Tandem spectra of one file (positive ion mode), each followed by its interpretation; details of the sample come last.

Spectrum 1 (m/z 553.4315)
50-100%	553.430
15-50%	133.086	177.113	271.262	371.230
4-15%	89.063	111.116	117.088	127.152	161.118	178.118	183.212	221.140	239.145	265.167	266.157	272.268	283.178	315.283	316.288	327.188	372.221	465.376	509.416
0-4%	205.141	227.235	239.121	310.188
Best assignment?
Tentative composition C29H61O9+. RT 6.7 min.
Possible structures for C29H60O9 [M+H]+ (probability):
- 0.11 CCCCCCCCCCCCCOCCOCCOCCOCCOCCOCCOCCOCCO
- 0.07 CC(C)CCCCCCCCCCOCCOCCOCCOCCOCCOCCOCCOCCO
- 0.82 something else
Peak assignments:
- m/z 111.116 C8H15+
- m/z 133.086 C6H13O3+
- m/z 161.118 C8H17O3+
- m/z 177.113 C8H17O4+
- m/z 183.212 C13H27+
- m/z 205.141 C10H21O4+
- m/z 221.140 C10H21O5+
- m/z 227.235 C15H31O+
- m/z 239.145 C17H19O+
- m/z 265.167 C12H25O6+
- m/z 271.262 C17H35O2+
- m/z 283.178 C12H27O7+
- m/z 371.230 C16H35O9+
- m/z 465.376 C25H53O7+ loss of C4H8O2
- m/z 553.430 precursor

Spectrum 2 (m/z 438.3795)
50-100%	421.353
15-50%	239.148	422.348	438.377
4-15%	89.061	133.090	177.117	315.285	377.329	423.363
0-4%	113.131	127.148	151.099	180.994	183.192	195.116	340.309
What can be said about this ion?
Tentative composition C23H52NO6+. RT 6.8 min.
Peak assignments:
- m/z 239.148 C10H23O6+
- m/z 377.329 C21H45O5+ loss of C2H7NO
- m/z 421.353 C23H49O6+ loss of NH3
- m/z 422.348 C22H48NO6+ loss of CH4
- m/z 438.377 precursor

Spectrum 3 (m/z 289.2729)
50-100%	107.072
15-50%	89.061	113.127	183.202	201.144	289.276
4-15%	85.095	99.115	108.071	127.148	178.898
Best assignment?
Likely formula C17H36O3 ([M+H]+, ion C17H37O3+). A better scan would help confirm this. RT 6.8 min.
Possible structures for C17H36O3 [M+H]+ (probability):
- 0.10 2-(2-tridecoxyethoxy)ethanol, CCCCCCCCCCCCCOCCOCCO
- 0.90 something else
Peak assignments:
- m/z 107.072 C4H11O3+
- m/z 127.148 C9H19+
- m/z 289.276 precursor

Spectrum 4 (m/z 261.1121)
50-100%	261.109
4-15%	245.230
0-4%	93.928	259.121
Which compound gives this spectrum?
Tentative composition C13H18NaO4+. Another ion of the same compound would help confirm this. RT 7.0 min.

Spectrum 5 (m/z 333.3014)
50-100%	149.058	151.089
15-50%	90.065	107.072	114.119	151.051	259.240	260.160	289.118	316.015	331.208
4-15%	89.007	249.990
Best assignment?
The ion is C19H41O4+. A better scan would help confirm this. Much of the strong signal is not assigned to this ion. RT 7.0 min.

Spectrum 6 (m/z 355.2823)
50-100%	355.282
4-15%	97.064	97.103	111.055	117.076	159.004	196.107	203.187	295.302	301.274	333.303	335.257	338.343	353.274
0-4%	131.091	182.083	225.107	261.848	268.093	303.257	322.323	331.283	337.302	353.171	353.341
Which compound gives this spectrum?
Tentative composition C19H40NaO4+. Another ion of the same compound would help confirm this. RT 7.1 min.

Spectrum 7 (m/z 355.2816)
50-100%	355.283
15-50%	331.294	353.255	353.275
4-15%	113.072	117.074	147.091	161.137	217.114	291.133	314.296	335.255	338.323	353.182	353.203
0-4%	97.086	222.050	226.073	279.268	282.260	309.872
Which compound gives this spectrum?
Tentative composition C19H40NaO4+. Another ion of the same compound would help confirm this. RT 7.2 min.

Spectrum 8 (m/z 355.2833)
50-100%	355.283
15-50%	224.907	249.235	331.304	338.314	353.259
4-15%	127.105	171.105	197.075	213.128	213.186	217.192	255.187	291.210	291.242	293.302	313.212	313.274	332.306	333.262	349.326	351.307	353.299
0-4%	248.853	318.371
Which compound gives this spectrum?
Tentative composition C19H40NaO4+. Another ion of the same compound would help confirm this. RT 7.2 min.

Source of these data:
Source given for the study: environmental samples
Acquired on: maXis
Material: soil swab near human cadaver
Setting: semi-arid steppe facility
Treatment: cadaver decomposition
Method: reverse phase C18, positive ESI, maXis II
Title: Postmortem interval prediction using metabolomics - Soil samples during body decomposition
